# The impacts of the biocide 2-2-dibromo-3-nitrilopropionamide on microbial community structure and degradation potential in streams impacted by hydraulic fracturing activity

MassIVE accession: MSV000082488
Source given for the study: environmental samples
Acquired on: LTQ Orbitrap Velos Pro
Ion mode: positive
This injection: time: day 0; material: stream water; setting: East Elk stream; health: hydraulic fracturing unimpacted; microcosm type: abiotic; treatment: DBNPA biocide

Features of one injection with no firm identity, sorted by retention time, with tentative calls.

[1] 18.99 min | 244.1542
big peaks (>20%): m/z 209.1649 / 226.1438 [C12H20NO3+ (H2O lost)] / 227.1754
mid-size peaks (5-20%): m/z 227.1470
small peaks (<5%): m/z 100.1120
-> Best ion formula, uncertain: C12H22NO4+.

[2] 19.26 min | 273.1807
big peaks (>20%): m/z 255.1703 [C13H23N2O3+ (H2O lost)]
mid-size peaks (5-20%): m/z 255.1333 / 256.1178 / 256.1544 [C13H22NO4+ (NH3 lost)] / 256.1739
small peaks (<5%): m/z 142.0863
-> Likely formula C13H24N2O4 ([M+H]+, ion C13H25N2O4+).

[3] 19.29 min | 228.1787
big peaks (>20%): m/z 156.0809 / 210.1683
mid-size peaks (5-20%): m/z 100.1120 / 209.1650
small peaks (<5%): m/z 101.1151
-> Best ion formula, uncertain: C12H23N2O2+. What was isolated is the M+1 isotope of that ion.

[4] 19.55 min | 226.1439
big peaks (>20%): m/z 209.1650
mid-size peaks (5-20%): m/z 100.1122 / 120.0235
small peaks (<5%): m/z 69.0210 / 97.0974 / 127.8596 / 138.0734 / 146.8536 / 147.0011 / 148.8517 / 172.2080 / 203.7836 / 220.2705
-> Best ion formula, uncertain: C12H20NO3+. This ion alone may not settle the call. Some main peaks are unassigned, so the spectrum may be mixed.

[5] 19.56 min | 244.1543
big peaks (>20%): m/z 209.1649 / 226.1437 [C12H20NO3+ (H2O lost)] / 227.1754
mid-size peaks (5-20%): m/z 227.1470
small peaks (<5%): m/z 100.1120
-> Best ion formula, uncertain: C12H22NO4+.

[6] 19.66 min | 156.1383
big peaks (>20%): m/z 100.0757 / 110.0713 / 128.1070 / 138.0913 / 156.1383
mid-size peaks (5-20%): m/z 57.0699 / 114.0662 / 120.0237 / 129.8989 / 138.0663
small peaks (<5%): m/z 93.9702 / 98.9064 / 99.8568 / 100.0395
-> Best ion formula, uncertain: C9H18NO+. The call may need more than this one scan.

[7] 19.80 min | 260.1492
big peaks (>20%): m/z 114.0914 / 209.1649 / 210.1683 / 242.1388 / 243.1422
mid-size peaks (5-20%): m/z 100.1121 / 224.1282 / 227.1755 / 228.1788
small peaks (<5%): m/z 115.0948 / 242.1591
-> Likely formula C12H21NO5 ([M+H]+, ion C12H22NO5+). Some main peaks are unassigned, so the spectrum may be mixed.

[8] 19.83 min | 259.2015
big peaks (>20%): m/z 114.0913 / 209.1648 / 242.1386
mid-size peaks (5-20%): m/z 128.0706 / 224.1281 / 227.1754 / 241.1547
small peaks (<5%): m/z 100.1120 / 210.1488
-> Best ion formula, uncertain: C13H27N2O3+. The call may need more than this one scan. Some main peaks are unassigned, so the spectrum may be mixed.

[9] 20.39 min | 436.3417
big peaks (>20%): m/z 391.2845 [C24H39O4+ (C2H7N lost)]
mid-size peaks (5-20%): m/z 120.0235 / 322.9162 / 324.9137 / 336.2274 [C20H32O4+•] / 337.2118 / 337.2312 / 417.7903 / 418.3253
small peaks (<5%): m/z 209.1638 / 274.0895 / 325.7563 / 423.9601 / 425.0426
-> Best ion formula, uncertain: C26H46NO4+.

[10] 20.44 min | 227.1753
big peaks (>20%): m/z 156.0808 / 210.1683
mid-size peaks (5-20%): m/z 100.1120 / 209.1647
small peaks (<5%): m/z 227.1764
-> Best ion formula, uncertain: C12H23N2O2+. This ion alone may not settle the call. Some main peaks are unassigned, so the spectrum may be mixed.

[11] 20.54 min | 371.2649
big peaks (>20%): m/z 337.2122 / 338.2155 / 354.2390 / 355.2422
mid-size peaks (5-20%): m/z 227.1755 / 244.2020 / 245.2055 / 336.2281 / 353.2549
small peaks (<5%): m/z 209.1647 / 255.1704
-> Likely formula C18H34N4O4 ([M+H]+, ion C18H35N4O4+). Some main peaks are unassigned, so the spectrum may be mixed.

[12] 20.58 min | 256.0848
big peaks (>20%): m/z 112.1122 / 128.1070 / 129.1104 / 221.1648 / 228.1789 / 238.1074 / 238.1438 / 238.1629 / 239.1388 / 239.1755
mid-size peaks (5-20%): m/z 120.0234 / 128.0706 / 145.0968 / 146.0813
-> By mass alone: 146.0813 C6H12NO3+, 112.1122 C7H14N+.

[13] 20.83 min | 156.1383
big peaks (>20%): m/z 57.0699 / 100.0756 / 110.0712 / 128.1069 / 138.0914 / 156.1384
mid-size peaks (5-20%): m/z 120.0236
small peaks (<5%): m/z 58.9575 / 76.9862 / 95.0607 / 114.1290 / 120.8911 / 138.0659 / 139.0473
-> Neutral losses: C2H4 to 128.1069, C4H8 to 100.0756. By mass alone: 57.0699 C4H9+.

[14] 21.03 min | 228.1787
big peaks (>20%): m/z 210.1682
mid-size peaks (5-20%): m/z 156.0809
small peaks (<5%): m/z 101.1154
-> Neutral losses: H2O to 210.1682.

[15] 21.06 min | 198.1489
big peaks (>20%): m/z 81.0698 [C6H9+] / 98.0964 [C6H12N+] / 99.0804 [C6H11O+ (C5H9NO lost)] / 116.1070 [C6H14NO+ (C5H6O lost)] / 169.9300 / 198.1490 [C11H20NO2+ (precursor)]
mid-size peaks (5-20%): m/z 100.0757 [C5H10NO+ (C6H10O lost)] / 114.0914 [C6H12NO+ (C5H8O lost)] / 142.0864 [C7H12NO2+ (C4H8 lost)] / 170.9143 / 171.9219 / 180.1021 / 193.9300 / 195.9456
-> Likely formula C11H19NO2 ([M+H]+, ion C11H20NO2+).
Chance of each structure for C11H19NO2 [M+H]+: C=CCCC(=O)NCCCCCC=O (in silico), p=0.13 | N-(3-hydroxy-2,2-dimethylcyclobutyl)-3-methylbut-2-enamide, CC(C)=CC(=O)NC1CC(O)C1(C)C, p=0.09 | N-(4-hydroxycyclohexyl)-3-methylbut-2-enamide, CC(C)=CC(=O)NC1CCC(O)CC1, p=0.03 | not listed, p=0.75

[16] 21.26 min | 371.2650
big peaks (>20%): m/z 337.2120 / 354.2385 [C18H32N3O4+ (NH3 lost)] / 371.2650 [C18H35N4O4+ (precursor)]
mid-size peaks (5-20%): m/z 227.1754 [C12H23N2O2+] / 244.2019 [C12H26N3O2+] / 336.2281 [C18H30N3O3+ (H2O + NH3 lost)] / 353.2549 [C18H33N4O3+ (H2O lost)]
small peaks (<5%): m/z 210.1489
-> Tentatively N'-[6-[(6-amino-6-oxohexanoyl)amino]hexyl]hexanediamide, NC(=O)CCCCC(=O)NCCCCCCNC(=O)CCCCC(N)=O or a related isomer (C18H34N4O4, [M+H]+).
Chance of each structure for C18H34N4O4 [M+H]+: N'-[6-[(6-amino-6-oxohexanoyl)amino]hexyl]hexanediamide, NC(=O)CCCCC(=O)NCCCCCCNC(=O)CCCCC(N)=O, p=0.23 | not listed, p=0.77

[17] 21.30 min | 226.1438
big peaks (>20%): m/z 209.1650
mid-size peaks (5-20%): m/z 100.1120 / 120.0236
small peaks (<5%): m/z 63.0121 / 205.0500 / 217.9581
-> Best ion formula, uncertain: C12H20NO3+. This scan alone may not settle the call. Some main peaks are unassigned, so the spectrum may be mixed.

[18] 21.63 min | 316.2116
big peaks (>20%): m/z 123.1168 [C9H15+] / 184.1696 [C11H22NO+] / 255.1696 / 272.1968 / 299.1602
mid-size peaks (5-20%): m/z 115.0390 [C5H7O3+] / 128.1070 [C7H14NO+] / 133.0494 [C5H9O4+] / 216.1230 [C10H18NO4+] / 244.2018 / 256.2018 / 281.1861 / 299.1801 / 299.1962
-> Tentatively COC(=O)CCC(=O)OCCN1C(C)(C)CC(O)CC1(C)C or a related isomer (C16H29NO5, [M+H]+). Likely class: Fatty Acyls.
Chance of each structure for C16H29NO5 [M+H]+: COC(=O)CCC(=O)OCCN1C(C)(C)CC(O)CC1(C)C, p=0.19 | C=C(CC(=O)OC)OOCCN1C(C)(C)CC(O)CC1(C)C, p=0.03 | not listed, p=0.78

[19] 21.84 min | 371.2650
big peaks (>20%): m/z 337.2120 / 354.2385 [C18H32N3O4+ (NH3 lost)]
mid-size peaks (5-20%): m/z 227.1754 [C12H23N2O2+] / 244.2019 [C12H26N3O2+] / 336.2282 [C18H30N3O3+ (H2O + NH3 lost)] / 353.2549 [C18H33N4O3+ (H2O lost)] / 371.2651 [C18H35N4O4+ (precursor)]
-> Tentatively N'-[6-[(6-amino-6-oxohexanoyl)amino]hexyl]hexanediamide, NC(=O)CCCCC(=O)NCCCCCCNC(=O)CCCCC(N)=O or a related isomer (C18H34N4O4, [M+H]+).
Chance of each structure for C18H34N4O4 [M+H]+: N'-[6-[(6-amino-6-oxohexanoyl)amino]hexyl]hexanediamide, NC(=O)CCCCC(=O)NCCCCCCNC(=O)CCCCC(N)=O, p=0.23 | not listed, p=0.77

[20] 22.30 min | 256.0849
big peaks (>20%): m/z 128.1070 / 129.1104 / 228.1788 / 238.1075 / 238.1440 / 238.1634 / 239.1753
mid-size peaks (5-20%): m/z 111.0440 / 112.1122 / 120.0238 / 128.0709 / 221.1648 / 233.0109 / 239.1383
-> By mass alone: 112.1122 C7H14N+.

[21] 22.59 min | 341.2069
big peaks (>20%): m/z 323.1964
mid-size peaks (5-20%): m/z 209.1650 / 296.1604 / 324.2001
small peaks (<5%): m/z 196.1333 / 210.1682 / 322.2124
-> Neutral losses: H2O to 323.1964, C5H8O4 to 209.1650. Tentative formulas, best first: C17H29N2O5+ (score 0.89, explains 68%). The first would be C17H28N2O5 as [M+H]+. Assuming C17H29N2O5+: peaks explained: 323.1964 C17H27N2O4+, 209.1650 C12H21N2O+.

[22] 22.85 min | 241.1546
big peaks (>20%): m/z 114.0914 [C6H12NO+] / 223.1441 [C12H19N2O2+ (H2O lost)] / 223.1806 / 224.1282 [C12H18NO3+ (NH3 lost)]
mid-size peaks (5-20%): m/z 128.0707 [C6H10NO2+] / 205.1335 [C12H17N2O+ (2 H2O lost)] / 213.1598 [C11H21N2O2+ (CO lost)]
small peaks (<5%): m/z 96.0808 [C6H10N+] / 143.1180 [C7H15N2O+ (C5H6O2 lost)] / 222.9595 / 222.9931 / 223.1155
-> Likely formula C12H20N2O3 ([M+H]+, ion C12H21N2O3+).

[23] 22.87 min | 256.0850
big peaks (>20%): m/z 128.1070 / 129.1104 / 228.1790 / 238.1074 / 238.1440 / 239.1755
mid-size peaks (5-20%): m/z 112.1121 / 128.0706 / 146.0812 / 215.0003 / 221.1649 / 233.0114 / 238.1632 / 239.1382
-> By mass alone: 146.0812 C6H12NO3+, 112.1121 C7H14N+.

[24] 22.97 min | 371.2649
big peaks (>20%): m/z 337.2120 / 354.2385 [C18H32N3O4+ (NH3 lost)]
mid-size peaks (5-20%): m/z 227.1754 [C12H23N2O2+] / 244.2019 [C12H26N3O2+] / 336.2282 [C18H30N3O3+ (H2O + NH3 lost)] / 353.2549 [C18H33N4O3+ (H2O lost)] / 371.2650 [C18H35N4O4+ (precursor)]
small peaks (<5%): m/z 210.1488
-> Tentatively N'-[6-[(6-amino-6-oxohexanoyl)amino]hexyl]hexanediamide, NC(=O)CCCCC(=O)NCCCCCCNC(=O)CCCCC(N)=O or a related isomer (C18H34N4O4, [M+H]+).
Chance of each structure for C18H34N4O4 [M+H]+: N'-[6-[(6-amino-6-oxohexanoyl)amino]hexyl]hexanediamide, NC(=O)CCCCC(=O)NCCCCCCNC(=O)CCCCC(N)=O, p=0.23 | not listed, p=0.77

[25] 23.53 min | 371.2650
big peaks (>20%): m/z 337.2120 / 354.2385 [C18H32N3O4+ (NH3 lost)]
mid-size peaks (5-20%): m/z 227.1754 [C12H23N2O2+] / 244.2019 [C12H26N3O2+] / 336.2281 [C18H30N3O3+ (H2O + NH3 lost)] / 353.2549 [C18H33N4O3+ (H2O lost)] / 371.2651 [C18H35N4O4+ (precursor)]
-> Tentatively N'-[6-[(6-amino-6-oxohexanoyl)amino]hexyl]hexanediamide, NC(=O)CCCCC(=O)NCCCCCCNC(=O)CCCCC(N)=O or a related isomer (C18H34N4O4, [M+H]+).
Chance of each structure for C18H34N4O4 [M+H]+: N'-[6-[(6-amino-6-oxohexanoyl)amino]hexyl]hexanediamide, NC(=O)CCCCC(=O)NCCCCCCNC(=O)CCCCC(N)=O, p=0.23 | not listed, p=0.77

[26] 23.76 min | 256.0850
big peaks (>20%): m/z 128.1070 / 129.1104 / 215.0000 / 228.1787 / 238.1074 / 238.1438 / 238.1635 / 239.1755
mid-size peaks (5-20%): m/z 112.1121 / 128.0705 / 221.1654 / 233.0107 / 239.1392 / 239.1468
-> By mass alone: 112.1121 C7H14N+.

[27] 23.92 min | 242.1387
big peaks (>20%): m/z 114.0914 [C6H12NO+] / 224.1282 [C12H18NO3+ (H2O lost)] / 224.1839 / 225.1315
mid-size peaks (5-20%): m/z 173.1647 / 198.1483 [C11H20NO2+ (CO2 lost)] / 206.1175 [C12H16NO2+ (2 H2O lost)] / 223.9580 / 224.1479 / 225.1602
small peaks (<5%): m/z 96.0807 [C6H10N+] / 115.0947 / 120.0239 / 196.1329
-> Likely formula C12H19NO4 ([M+H]+, ion C12H20NO4+).

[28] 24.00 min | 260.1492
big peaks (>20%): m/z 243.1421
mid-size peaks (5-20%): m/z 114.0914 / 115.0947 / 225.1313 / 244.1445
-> Best ion formula, uncertain: C12H22NO5+. This ion alone may not settle the call. Some main peaks are unassigned, so the spectrum may be mixed.

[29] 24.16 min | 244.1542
big peaks (>20%): m/z 226.1438 [C12H20NO3+ (H2O lost)]
mid-size peaks (5-20%): m/z 209.1650 / 227.1471 / 227.1754
-> Best ion formula, uncertain: C12H22NO4+.
